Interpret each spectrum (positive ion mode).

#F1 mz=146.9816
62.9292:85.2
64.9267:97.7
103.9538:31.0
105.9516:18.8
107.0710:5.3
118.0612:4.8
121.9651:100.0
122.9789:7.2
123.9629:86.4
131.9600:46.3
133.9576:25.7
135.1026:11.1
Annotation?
Reads as inorganic or metal-containing ion. (p = 0.80). Retention 727 s.

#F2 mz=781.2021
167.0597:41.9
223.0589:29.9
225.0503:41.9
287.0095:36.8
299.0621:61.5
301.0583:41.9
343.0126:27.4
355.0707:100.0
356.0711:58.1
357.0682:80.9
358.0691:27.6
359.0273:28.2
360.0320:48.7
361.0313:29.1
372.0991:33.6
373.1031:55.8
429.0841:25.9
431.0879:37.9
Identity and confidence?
Reads as siloxane background ion. This scan alone may not settle the call. (p = 0.93). Retention 599 s.

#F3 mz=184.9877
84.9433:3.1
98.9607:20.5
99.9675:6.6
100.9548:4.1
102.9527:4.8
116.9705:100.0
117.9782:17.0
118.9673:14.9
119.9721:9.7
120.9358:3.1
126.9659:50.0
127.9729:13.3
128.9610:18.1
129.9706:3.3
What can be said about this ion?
Reads as inorganic or metal-containing ion. (p = 0.80). Retention 637 s.

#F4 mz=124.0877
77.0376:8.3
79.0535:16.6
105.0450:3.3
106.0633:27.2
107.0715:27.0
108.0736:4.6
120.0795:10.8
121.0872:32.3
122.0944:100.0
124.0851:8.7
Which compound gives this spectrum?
Tentative composition C6H10N3+. This scan alone may not settle the call. Some main peaks are unassigned, so the spectrum may be mixed. Retention 726 s.

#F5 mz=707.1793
107.9645:1.2
283.0508:0.9
355.0623:1.7
357.0680:1.5
431.0870:0.9 (C10H23O18+)
705.4064:1.0
707.1697:100.0 (C30H36NaO18+ precursor)
What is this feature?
Tentative composition C30H36NaO18+. (p = 0.66). Retention 569 s.

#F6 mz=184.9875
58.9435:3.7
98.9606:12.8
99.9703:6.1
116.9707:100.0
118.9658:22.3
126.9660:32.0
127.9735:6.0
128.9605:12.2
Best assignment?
Reads as inorganic or metal-containing ion. (p = 0.80). Retention 621 s.

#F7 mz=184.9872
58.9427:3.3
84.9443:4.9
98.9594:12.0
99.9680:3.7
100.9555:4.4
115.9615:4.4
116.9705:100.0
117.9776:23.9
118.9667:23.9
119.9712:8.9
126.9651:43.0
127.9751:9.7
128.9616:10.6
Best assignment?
Reads as inorganic or metal-containing ion. (p = 0.80). Retention 679 s.

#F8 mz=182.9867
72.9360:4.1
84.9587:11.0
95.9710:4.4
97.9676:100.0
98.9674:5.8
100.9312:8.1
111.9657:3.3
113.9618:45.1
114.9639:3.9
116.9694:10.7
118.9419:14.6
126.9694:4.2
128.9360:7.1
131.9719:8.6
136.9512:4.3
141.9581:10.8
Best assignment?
Reads as inorganic or metal-containing ion. (p = 0.80). Retention 742 s.

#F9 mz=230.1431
107.0581:10.2 (C6H7N2+)
111.0800:4.4
118.9661:14.4
119.9737:13.2
129.9693:8.0
148.0849:100.0 (C8H10N3+)
149.0884:9.6
172.0869:7.9 (C10H10N3+)
Which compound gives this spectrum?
Tentative composition C12H16N5+. (p = 0.59). Retention 640 s.

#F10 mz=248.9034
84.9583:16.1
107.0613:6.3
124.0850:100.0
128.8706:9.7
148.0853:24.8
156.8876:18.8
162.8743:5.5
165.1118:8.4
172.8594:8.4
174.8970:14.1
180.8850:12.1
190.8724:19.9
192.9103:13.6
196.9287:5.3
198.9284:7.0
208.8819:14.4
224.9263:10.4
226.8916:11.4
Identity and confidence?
Reads as inorganic or metal-containing ion. (p = 0.80). Retention 737 s.

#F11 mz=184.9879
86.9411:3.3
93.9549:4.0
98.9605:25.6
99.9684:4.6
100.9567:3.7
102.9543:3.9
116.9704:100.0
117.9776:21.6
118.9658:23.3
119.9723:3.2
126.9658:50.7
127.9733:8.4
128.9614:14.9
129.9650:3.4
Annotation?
Reads as inorganic or metal-containing ion. (p = 0.80). Retention 643 s.

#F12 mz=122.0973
65.0380:1.2 (C5H5+)
77.0378:6.0 (C6H5+)
78.0403:1.2
79.0533:13.2 (C6H7+)
80.0552:1.2
81.0686:2.9 (C6H9+)
92.0487:0.9
94.0637:1.6 (C6H8N+)
95.0487:2.8
105.0435:5.1
106.0637:26.9 (C7H8N+)
107.0713:20.6
108.0756:2.1
120.0794:11.1
122.0949:100.0 (C8H12N+ precursor)
Identity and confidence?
Ion C8H12N+, likely [M+H]+ of C8H11N; structure open. (p = 0.89). Retention 730 s.
Possible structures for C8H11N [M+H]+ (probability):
2,4,6-Trimethylpyridine, Cc1cc(C)nc(C)c1, p=0.21
3,5-Xylidine, Cc1cc(C)cc(N)c1, p=0.04
2,3-Xylidine, Cc1cccc(N)c1C, p=0.03
2,4-Dimethylaniline, Cc1ccc(N)c(C)c1, p=0.03
not listed, p=0.69

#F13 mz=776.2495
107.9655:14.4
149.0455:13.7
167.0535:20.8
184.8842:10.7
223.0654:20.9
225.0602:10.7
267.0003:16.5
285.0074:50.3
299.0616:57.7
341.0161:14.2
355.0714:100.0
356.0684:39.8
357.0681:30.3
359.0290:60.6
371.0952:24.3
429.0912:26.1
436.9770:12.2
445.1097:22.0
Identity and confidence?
Reads as siloxane background ion. (p = 0.95). Retention 601 s.

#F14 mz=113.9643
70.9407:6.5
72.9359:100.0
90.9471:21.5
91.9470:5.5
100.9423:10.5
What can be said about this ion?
Reads as inorganic or metal-containing ion. (p = 0.80). Retention 735 s.

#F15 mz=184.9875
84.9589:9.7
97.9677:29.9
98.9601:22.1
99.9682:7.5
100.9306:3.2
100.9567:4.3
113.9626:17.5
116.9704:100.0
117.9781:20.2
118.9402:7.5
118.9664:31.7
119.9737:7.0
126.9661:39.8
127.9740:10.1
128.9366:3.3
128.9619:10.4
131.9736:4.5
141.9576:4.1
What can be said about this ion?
Reads as inorganic or metal-containing ion. (p = 0.80). Retention 733 s.

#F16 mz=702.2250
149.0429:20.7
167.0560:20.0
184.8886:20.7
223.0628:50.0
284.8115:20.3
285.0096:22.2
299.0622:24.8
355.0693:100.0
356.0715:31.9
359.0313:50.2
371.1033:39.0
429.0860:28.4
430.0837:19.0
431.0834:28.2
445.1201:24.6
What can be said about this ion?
Reads as siloxane background ion. (p = 0.95). Retention 573 s.

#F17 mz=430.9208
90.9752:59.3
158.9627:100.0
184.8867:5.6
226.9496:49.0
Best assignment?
Reads as inorganic or metal-containing ion. (p = 0.80). Retention 727 s.

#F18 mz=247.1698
76.9323:5.8
117.9615:5.3
124.0850:100.0 (C6H10N3+)
125.0886:10.7
135.9686:6.3
148.0853:23.9 (C8H10N3+)
165.1112:17.0 (C8H13N4+)
194.8683:10.2
204.8583:7.1
218.8968:5.7
Identity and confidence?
Tentative composition C12H19N6+. (p = 0.74). Retention 627 s.

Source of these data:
Sample origin: Mus musculus
Acquired on: maXis
Study design: Tyrosine hydroxylase (TH)-expressing gut-associated neurons in mice were chemogenetically activated with an excitatory DREADD and C21, compared with control virus mice. Fecal samples were collected before and during treatment, and cecal contents at the end, for untargeted metabolomics.
Genotype: TH-Cre
Time: day 1 of C21
Treatment: activating DREADD virus with C21
Material: feces
Repository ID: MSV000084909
